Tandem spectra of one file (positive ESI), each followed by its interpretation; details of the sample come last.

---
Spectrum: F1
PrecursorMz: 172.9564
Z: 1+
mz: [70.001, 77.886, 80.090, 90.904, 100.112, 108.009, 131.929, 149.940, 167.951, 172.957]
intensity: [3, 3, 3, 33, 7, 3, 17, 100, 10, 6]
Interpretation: Likely inorganic or metal-containing ion. Observed at 10.5 min.

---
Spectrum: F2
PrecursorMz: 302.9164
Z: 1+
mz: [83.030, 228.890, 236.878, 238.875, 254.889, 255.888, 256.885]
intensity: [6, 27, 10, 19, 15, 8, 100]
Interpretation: Likely inorganic or metal-containing ion. Observed at 14.2 min.

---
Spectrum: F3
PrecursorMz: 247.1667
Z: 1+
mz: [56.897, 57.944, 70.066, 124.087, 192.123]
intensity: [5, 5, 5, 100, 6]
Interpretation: Ion formula C12H19N6+; adduct and structure open. This scan alone may not settle the call. Observed at 2.2 min.
Assigned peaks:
- 70.066 C4H8N+
- 124.087 C6H10N3+

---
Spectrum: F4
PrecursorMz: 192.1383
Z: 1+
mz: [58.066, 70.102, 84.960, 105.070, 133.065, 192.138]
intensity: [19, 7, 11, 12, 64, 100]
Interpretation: Likely formula C12H17NO ([M+H]+, ion C12H18NO+). Observed at 9.9 min.
Possible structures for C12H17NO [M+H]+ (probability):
- CNC(C)Cc1cccc2c1OCC2 (in silico) 10%
- something else 90%
Assigned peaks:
- 58.066 C3H8N+
- 105.070 C8H9+
- 133.065 C9H9O+
- 192.138 precursor

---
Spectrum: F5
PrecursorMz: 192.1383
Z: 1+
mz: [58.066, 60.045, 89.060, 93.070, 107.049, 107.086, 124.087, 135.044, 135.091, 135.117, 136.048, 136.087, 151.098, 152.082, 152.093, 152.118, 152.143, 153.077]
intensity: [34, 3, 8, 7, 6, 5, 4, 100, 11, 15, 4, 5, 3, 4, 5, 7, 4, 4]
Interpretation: Best ion formula, uncertain: C12H18NO+. This spectrum alone may not be enough to confirm it. Much of the strong signal is not assigned to this ion. Observed at 13.8 min.

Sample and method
Source given for the study: Rattus norvegicus
Instrument: Q Exactive
Sample metadata: method: wash method
Title: ONR Primary - Stool and Plasma
